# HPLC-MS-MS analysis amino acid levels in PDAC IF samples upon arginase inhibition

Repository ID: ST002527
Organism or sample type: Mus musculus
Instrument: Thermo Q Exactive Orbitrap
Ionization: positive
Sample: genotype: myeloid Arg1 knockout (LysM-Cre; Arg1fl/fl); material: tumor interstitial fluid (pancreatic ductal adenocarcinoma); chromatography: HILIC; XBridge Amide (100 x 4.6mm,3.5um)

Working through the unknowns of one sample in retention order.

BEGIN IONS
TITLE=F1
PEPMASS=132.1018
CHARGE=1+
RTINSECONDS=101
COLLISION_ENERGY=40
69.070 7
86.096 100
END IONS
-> [M+H]+ of C6H13NO2; a weak lead is Isoleucine, CCC(C)C(N)C(=O)O or something close to it. (p = 0.53).
Assigned peaks: 86.096 = C5H12N+ | 69.070 = C5H9+
Structure candidates for C6H13NO2 [M+H]+, most likely first: Isoleucine, CCC(C)C(N)C(=O)O 32% | Leucine, CC(C)CC(N)C(=O)O 9% | Norleucine, CCCCC(N)C(=O)O 3% | not listed 56%

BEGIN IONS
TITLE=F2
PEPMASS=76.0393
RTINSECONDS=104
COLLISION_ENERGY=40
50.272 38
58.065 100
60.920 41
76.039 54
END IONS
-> Best ion formula, uncertain: C2H6NO2+. This scan alone may not settle the call. Some main peaks are unassigned, so the spectrum may be mixed.

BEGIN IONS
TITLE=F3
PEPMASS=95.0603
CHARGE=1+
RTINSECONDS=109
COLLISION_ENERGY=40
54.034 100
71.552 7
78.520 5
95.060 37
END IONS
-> Composition C5H7N2+; not identified further. This scan alone may not settle the call. (p = 0.97).
Assigned peaks: 95.060 = C5H7N2+ (precursor) | 54.034 = C3H4N+

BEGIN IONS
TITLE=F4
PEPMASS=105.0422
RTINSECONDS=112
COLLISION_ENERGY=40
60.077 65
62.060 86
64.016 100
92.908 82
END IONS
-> Best ion formula, uncertain: C4H6N2Na+. Some main peaks are unassigned, so the spectrum may be mixed.

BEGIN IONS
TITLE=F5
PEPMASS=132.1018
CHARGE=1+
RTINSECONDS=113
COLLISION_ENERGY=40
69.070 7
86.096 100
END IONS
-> [M+H]+ of C6H13NO2; a weak lead is Isoleucine, CCC(C)C(N)C(=O)O or something close to it. Class: Carboxylic acids and derivatives. (p = 0.53).
Assigned peaks: 86.096 = C5H12N+ | 69.070 = C5H9+
Structure candidates for C6H13NO2 [M+H]+, most likely first: Isoleucine, CCC(C)C(N)C(=O)O 32% | Leucine, CC(C)CC(N)C(=O)O 9% | Norleucine, CCCCC(N)C(=O)O 3% | not listed 56%

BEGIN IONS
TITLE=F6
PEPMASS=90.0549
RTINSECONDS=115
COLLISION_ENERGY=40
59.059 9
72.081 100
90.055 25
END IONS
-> Composition C3H8NO2+; not identified further. This scan alone may not settle the call. Some main peaks are unassigned, so the spectrum may be mixed.

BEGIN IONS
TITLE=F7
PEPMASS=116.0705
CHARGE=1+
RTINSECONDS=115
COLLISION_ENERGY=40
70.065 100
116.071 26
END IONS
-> [M+H]+ of C5H9NO2; best candidate, uncertain: Proline, O=C(O)C1CCCN1. (p = 0.59).
Assigned peaks: 116.071 = C5H10NO2+ (precursor) | 70.065 = C4H8N+
Structure candidates for C5H9NO2 [M+H]+, most likely first: Proline, O=C(O)C1CCCN1 59% | not listed 41%

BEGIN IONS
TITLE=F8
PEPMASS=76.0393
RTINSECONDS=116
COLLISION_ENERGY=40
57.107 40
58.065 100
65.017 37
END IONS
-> Best ion formula, uncertain: C2H6NO2+. This scan alone may not settle the call. Some main peaks are unassigned, so the spectrum may be mixed.

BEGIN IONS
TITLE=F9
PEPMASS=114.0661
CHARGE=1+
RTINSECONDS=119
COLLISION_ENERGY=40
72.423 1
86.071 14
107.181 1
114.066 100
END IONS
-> Ion C4H8N3O+, likely [M+H]+ of C4H7N3O; structure open. This scan alone may not settle the call. (p = 0.78).
Assigned peaks: 114.066 = C4H8N3O+ (precursor) | 86.071 = C3H8N3+
Structure candidates for C4H7N3O [M+H]+, most likely first: Creatinine, CN1CC(=O)NC1=N 25% | not listed 75%

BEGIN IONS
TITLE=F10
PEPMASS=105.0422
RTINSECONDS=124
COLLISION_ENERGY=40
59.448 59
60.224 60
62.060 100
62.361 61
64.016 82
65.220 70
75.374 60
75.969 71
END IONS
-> Best ion formula, uncertain: C4H6N2Na+. Some main peaks are unassigned, so the spectrum may be mixed.

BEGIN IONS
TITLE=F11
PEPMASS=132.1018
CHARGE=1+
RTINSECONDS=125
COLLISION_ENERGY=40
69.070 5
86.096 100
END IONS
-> [M+H]+ of C6H13NO2; a weak lead is Isoleucine, CCC(C)C(N)C(=O)O or something close to it. Class: Carboxylic acids and derivatives. (p = 0.53).
Assigned peaks: 86.096 = C5H12N+ | 69.070 = C5H9+
Structure candidates for C6H13NO2 [M+H]+, most likely first: Isoleucine, CCC(C)C(N)C(=O)O 32% | Leucine, CC(C)CC(N)C(=O)O 9% | Norleucine, CCCCC(N)C(=O)O 3% | not listed 56%

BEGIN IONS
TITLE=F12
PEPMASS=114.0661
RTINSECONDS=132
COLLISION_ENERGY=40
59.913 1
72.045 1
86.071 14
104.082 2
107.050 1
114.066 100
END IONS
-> Likely Creatinine, CN1CC(=O)NC1=N (C4H7N3O, [M+H]+). (p = 0.71).
Assigned peaks: 114.066 = C4H8N3O+ (precursor) | 86.071 = C3H8N3+ | 72.045 = C3H6NO+
Structure candidates, most likely first: Creatinine, CN1CC(=O)NC1=N as [M+H]+ 71% | Creatine, CN(CC(=O)O)C(=N)N as [M+H-H2O]+ 5% | not listed 24%

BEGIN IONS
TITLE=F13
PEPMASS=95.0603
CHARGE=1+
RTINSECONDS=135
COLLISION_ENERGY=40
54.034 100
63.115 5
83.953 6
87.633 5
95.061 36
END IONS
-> Composition C5H7N2+; not identified further. (p = 0.99).
Assigned peaks: 95.061 = C5H7N2+ (precursor) | 54.034 = C3H4N+

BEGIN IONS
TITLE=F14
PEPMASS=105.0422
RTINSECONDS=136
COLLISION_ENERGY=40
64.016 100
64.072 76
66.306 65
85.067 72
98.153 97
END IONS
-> Best ion formula, uncertain: C4H6N2Na+. Some main peaks are unassigned, so the spectrum may be mixed.

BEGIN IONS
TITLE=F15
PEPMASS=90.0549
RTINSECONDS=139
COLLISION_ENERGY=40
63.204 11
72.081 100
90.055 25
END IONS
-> Composition C3H8NO2+; not identified further. This scan alone may not settle the call. Some main peaks are unassigned, so the spectrum may be mixed.
